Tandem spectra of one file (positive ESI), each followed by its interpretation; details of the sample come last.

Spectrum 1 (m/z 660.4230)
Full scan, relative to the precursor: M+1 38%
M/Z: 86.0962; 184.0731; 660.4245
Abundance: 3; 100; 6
Tentatively the lipid PS 28:1 (C34H64NO10P, [M+H-H2O]+). A better scan would help confirm this. Retention time: 3.7 min. Collision energy 30.
Peak assignments: 660.4245: C34H63NO9P+ (precursor); 184.0731: C5H15NO4P+

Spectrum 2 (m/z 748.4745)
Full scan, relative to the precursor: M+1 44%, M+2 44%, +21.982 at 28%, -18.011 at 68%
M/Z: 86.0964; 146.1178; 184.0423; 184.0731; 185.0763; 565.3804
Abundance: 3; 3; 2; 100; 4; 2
Tentatively the lipid PC 30:3;O3 (C38H70NO11P, [M+H]+). Retention time: 3.7 min. Collision energy 30.
Peak assignments: 184.0731: C5H15NO4P+

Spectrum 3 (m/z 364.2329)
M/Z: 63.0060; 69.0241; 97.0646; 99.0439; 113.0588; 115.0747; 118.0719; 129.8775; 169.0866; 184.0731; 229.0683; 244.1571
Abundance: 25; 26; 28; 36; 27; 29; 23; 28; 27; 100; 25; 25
Low-mass fragments fit 99.0439 C5H7O2+, 97.0646 C6H9O+. No formula scored well. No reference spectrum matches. The spectrum may be mixed. Retention time: 3.7 min. Collision energy 30.

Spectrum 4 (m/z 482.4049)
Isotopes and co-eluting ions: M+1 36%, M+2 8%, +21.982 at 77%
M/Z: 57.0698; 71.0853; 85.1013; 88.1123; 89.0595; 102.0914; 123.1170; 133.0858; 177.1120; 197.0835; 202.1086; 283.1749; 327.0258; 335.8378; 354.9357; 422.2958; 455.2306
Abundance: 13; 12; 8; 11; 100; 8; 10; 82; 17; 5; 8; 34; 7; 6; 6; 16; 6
C25H56NO7+; most likely C25H52O7 as [M+NH4]+. No structure assigned. Likely class: Organooxygen compounds. Retention time: 3.7 min. Collision energy 30.
Structure candidates for C25H52O7 [M+NH4]+, most likely first: CCCCCCCCCCCCCOCCOCCOCCOCCOCCOCCO 0.28; CCCCCCCCCCCC(C)OCCOCCOCCOCCOCCOCCO (in silico) 0.06; something else 0.66
Peak assignments: 283.1749: C12H27O7+; 123.1170: C9H15+; 85.1013: C6H13+; 71.0853: C5H11+; 57.0698: C4H9+

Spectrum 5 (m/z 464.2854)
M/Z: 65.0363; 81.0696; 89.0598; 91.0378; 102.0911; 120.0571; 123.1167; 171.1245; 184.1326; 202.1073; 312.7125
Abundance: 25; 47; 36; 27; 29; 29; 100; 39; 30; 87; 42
Formula candidates: C22H42NO9+ (score 0.79, explains 68%). Under C22H42NO9+: fragment formulas: 202.1073 C9H16NO4+, 184.1326 C10H18NO2+, 123.1167 C9H15+, 89.0598 C4H9O2+, 81.0696 C6H9+. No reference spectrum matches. The spectrum may be mixed. Retention time: 3.7 min. Collision energy 30.

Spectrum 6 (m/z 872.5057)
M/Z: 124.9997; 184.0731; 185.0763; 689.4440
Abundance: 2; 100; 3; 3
Tentative composition C46H76NNaO11P+. This ion alone may not settle the call. The spectrum may be mixed. Retention time: 3.7 min. Collision energy 30.

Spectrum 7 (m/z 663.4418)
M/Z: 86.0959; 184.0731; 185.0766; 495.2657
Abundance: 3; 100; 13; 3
Tentatively the lipid PS O-28:2 (C34H64NO9P, [M+H]+). What was isolated is the M+1 isotope of that ion. The spectrum may be mixed. Retention time: 3.7 min. Collision energy 30.

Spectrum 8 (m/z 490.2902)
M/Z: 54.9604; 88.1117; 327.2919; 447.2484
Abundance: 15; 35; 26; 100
Probably LPE 17:0, C22H46NO7P, as [M+Na]+. The spectrum may be mixed. Retention time: 3.7 min. Collision energy 30.
Peak assignments: 447.2484: C20H41NaO7P+ loss of C2H5N; 88.1117: C5H14N+

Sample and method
Species: Caenorhabditis elegans
Instrument: Thermo Orbitrap ID-X Tribrid
Study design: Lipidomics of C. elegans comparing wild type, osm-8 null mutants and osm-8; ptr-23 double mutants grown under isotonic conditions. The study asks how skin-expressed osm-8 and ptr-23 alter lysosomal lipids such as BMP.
Medium: NGM plates with OP50, 51 mM NaCl
Time: day 1 adult
Material: whole worms (day 1 adults)
Method: positive mode lipidomics, C18
Genotype: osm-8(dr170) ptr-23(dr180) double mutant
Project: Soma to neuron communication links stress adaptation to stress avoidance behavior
